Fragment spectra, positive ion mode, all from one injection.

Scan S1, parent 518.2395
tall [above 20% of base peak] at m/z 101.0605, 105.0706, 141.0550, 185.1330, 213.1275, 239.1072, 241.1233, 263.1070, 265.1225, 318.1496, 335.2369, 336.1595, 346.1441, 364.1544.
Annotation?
Small ions: 141.0550 C7H9O3+, 105.0706 C8H9+, 101.0605 C5H9O2+. No formula scored well. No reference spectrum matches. tR 596 s.

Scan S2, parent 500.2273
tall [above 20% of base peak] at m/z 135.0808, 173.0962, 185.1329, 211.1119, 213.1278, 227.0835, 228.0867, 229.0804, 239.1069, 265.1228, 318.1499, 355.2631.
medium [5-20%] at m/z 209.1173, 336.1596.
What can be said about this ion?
Small ions: 135.0808 C9H11O+. No formula scored well. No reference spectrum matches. tR 597 s.

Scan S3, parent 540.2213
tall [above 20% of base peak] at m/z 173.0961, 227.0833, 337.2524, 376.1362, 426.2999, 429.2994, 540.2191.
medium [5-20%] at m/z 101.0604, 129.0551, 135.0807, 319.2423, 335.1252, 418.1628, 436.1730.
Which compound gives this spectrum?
Small ions: 129.0551 C6H9O3+, 101.0604 C5H9O2+. No formula scored well. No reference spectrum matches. tR 597 s.

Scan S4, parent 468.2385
tall [above 20% of base peak] at m/z 101.0604 [C5H9O2+], 105.0705 [C8H9+], 135.0809 [C9H11O+], 227.0834, 232.0969 [C13H14NO3+], 300.1385, 318.1493 [C21H20NO2+], 319.1534, 336.1597 [C21H22NO3+], 346.1440, 364.1546 [C22H22NO4+], 396.1803 [C23H26NO5+].
medium [5-20%] at m/z 115.0757 [C6H11O2+], 328.1332 [C19H20O5+•].
Which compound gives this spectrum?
Best ion formula, uncertain: C27H34NO6+. tR 598 s.

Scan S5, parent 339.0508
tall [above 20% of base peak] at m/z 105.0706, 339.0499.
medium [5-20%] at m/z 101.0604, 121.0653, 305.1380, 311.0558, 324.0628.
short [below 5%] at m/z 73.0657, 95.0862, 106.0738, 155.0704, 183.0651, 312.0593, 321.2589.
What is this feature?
Precursor loses CO to 311.0558. Small ions: 121.0653 C8H9O+, 105.0706 C8H9+, 101.0604 C5H9O2+. Ranked ion formulas (unconfirmed): C13H16NaO7S+, score 0.28; C18H11O7+, score 0.27. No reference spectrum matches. tR 600 s.

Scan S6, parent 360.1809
tall [above 20% of base peak] at m/z 83.0500 [C5H7O+], 165.0912 [C10H13O2+], 255.1379 [C17H19O2+], 283.1330 [C18H19O3+], 287.0890, 301.1437 [C18H21O4+], 345.1697.
medium [5-20%] at m/z 105.0706 [C8H9+], 139.0758 [C8H11O2+], 181.0864 [C10H13O3+], 213.1276 [C15H17O+], 241.1221 [C16H17O2+], 265.1223 [C18H17O2+], 311.1277 [C19H19O4+].
Best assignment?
Best ion formula, uncertain: C20H26NO5+. tR 602 s.

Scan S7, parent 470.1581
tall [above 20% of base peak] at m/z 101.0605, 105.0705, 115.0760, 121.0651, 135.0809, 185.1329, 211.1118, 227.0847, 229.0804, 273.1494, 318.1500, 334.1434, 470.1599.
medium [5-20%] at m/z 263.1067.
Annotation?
Small ions: 135.0809 C9H11O+, 121.0651 C8H9O+, 115.0760 C6H11O2+, 105.0705 C8H9+, 101.0605 C5H9O2+. Ranked ion formulas (unconfirmed): C20H28N3O8S+, score 0.29. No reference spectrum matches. tR 602 s.

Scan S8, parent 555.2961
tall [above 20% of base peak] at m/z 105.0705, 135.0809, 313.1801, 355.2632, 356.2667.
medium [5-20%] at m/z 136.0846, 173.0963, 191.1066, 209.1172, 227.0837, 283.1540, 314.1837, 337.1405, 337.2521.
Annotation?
Small ions: 135.0809 C9H11O+, 105.0705 C8H9+. No formula scored well. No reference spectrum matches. tR 602 s.

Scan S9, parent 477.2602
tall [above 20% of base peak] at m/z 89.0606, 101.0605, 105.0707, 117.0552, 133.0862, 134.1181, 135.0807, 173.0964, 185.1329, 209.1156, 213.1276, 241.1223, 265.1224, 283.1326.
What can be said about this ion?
Small ions: 134.1181 C6H16NO2+, 133.0862 C6H13O3+, 117.0552 C5H9O3+, 105.0707 C8H9+, 101.0605 C5H9O2+, 89.0606 C4H9O2+. No formula scored well. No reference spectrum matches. tR 603 s.

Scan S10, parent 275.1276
tall [above 20% of base peak] at m/z 105.0706 [C8H9+].
medium [5-20%] at m/z 106.0739, 259.0602.
What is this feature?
Best ion formula, uncertain: C16H19O4+. tR 604 s.

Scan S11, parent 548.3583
tall [above 20% of base peak] at m/z 117.0551 [C5H9O3+], 185.1329 [C14H17+], 318.1500, 487.3031, 488.3057, 512.3365 [C31H46NO5+], 530.3486 [C31H48NO6+].
medium [5-20%] at m/z 105.0705 [C8H9+], 213.1280 [C15H17O+], 263.1066 [C18H15O2+], 265.1232 [C18H17O2+], 336.1595 [C18H24O6+•], 339.2688 [C24H35O+], 346.1435 [C19H22O6+•].
Best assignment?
The ion is C31H50NO7+. Another ion of the same compound would help confirm this. tR 605 s.

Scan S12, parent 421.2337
tall [above 20% of base peak] at m/z 90.0557 [C3H8NO2+], 100.1128 [C6H14N+], 133.1017 [C10H13+], 209.1327 [C16H17+], 213.1275 [C15H17O+], 237.1273, 241.1220 [C16H17O2+], 255.1379 [C17H19O2+], 283.1330, 284.1365.
medium [5-20%] at m/z 105.0705 [C8H9+], 227.1426 [C16H19O+], 256.1414, 265.1223.
What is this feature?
Ion C22H33N2O6+, likely [M+NH4]+ of C22H29NO6; structure open. Another ion of the same compound would help confirm this. tR 606 s.

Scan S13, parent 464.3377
tall [above 20% of base peak] at m/z 90.0558 [C3H8NO2+], 335.2370 [C24H31O+], 339.2683 [C24H35O+], 353.2475 [C24H33O2+], 371.2580 [C24H35O3+], 428.3161 [C27H42NO3+].
medium [5-20%] at m/z 215.1796 [C16H23+], 229.1592 [C16H21O+], 317.2269 [C24H29+], 321.2581 [C24H33+], 340.2713, 413.2685, 429.3194, 431.2790.
What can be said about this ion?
Ion C27H46NO5+, likely [M+H]+ of C27H45NO5; structure open. tR 609 s.

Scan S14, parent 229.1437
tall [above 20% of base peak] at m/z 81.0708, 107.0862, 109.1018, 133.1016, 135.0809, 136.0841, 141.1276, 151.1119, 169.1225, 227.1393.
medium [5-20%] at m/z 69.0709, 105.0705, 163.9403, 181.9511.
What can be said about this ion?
Precursor loses C2H4O2 to 169.1225. Small ions: 109.1018 C8H13+, 107.0862 C8H11+, 81.0708 C6H9+, 69.0709 C5H9+. No formula scored well. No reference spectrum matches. tR 609 s.

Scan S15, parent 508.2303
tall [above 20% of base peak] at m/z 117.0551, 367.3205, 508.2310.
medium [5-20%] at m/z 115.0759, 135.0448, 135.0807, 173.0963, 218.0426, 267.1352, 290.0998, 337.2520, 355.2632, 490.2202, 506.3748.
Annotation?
Precursor loses H2O to 490.2202. Small ions: 117.0551 C5H9O3+, 115.0759 C6H11O2+. No formula scored well. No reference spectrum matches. tR 612 s.

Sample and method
Sample origin: Fusarium fujikuroi
Instrument: Q Exactive
Study design: Fusarium fujikuroi was grown in high- or low-nitrogen ICI medium, with or without conditioned medium from Ralstonia solanacearum GMI1000 or its ralsolamycin-deficient ΔrmyA mutant. The study asks how the bacterial lipopeptide ralsolamycin changes fungal secondary metabolite production.
Treatment: unconditioned medium control
Material: culture extract
Medium: low-nitrogen ICI medium (6 mM NH4NO3)
Study: Fusarium
